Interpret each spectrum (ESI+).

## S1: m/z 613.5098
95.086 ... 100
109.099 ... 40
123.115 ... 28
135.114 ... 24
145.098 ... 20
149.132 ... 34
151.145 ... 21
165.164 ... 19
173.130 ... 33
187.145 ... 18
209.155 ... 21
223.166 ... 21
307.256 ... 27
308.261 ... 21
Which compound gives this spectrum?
Small ions: 165.164 C12H21+, 95.086 C7H11+. No confident formula. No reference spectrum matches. Elutes at 8.5 min.

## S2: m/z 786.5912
184.073 ... 100 <C5H15NO4P+>
185.073 ... 16
404.311 ... 28
405.290 ... 34
406.306 ... 5
786.585 ... 6
Which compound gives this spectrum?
Ion formula probably C44H85NO8P+. Likely class: Glycerophospholipids. Confidence 0.80. Elutes at 8.5 min.

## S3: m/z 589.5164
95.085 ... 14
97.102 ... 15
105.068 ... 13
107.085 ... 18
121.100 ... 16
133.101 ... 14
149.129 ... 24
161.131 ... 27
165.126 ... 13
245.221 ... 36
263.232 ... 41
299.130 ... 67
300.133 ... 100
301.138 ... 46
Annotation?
Ion formula probably C38H69O4+. Elutes at 9.3 min.

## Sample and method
Organism: Mus musculus
MS platform: maXis
This injection: extract: methanol-water (7:3); method: C18 reverse phase, ESI positive, maXis Impact HD; health: healthy; treatment: gavage of phenylalanocholic, leucocholic and tyrosocholic acid mix; background: antibiotic treated (ampicillin, vancomycin, neomycin, metronidazole); material: ileum
Data set: Antibiotic Mice All Tissue
